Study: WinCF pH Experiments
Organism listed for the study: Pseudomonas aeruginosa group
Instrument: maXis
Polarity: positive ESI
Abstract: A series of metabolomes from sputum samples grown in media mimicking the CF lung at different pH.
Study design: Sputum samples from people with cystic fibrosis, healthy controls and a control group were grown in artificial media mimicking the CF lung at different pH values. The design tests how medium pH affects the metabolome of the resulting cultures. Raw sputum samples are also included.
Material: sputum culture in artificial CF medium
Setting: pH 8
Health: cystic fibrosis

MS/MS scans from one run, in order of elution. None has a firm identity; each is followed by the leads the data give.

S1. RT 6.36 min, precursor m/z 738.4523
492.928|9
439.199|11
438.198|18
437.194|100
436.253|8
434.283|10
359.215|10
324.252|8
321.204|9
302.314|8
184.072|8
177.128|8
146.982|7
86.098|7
Unknown.

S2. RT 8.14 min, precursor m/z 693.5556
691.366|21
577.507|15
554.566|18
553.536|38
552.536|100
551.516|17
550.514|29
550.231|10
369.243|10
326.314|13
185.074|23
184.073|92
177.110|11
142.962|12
Ion formula probably C37H78N2O7P+.
Annotated peaks: 551.516 C34H67N2O3+ | 552.536 C35H70NO3+

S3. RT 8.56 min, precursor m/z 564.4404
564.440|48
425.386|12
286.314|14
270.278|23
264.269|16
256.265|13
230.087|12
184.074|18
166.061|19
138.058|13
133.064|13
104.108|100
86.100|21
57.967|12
Likely the lipid LPC O-22:1 (C30H62NO6P, [M+H]+).
Annotated peaks: 104.108 C5H14NO+ | 133.064 C9H9O+ | 256.265 C16H34NO+ | 264.269 C18H34N+ | 270.278 C17H36NO+ | 564.440 C30H63NO6P+ (precursor)

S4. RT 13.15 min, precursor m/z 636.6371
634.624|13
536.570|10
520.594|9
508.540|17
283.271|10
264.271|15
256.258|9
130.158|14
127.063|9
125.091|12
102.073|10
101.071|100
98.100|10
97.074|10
By mass alone: 101.071 C4H9N2O+.
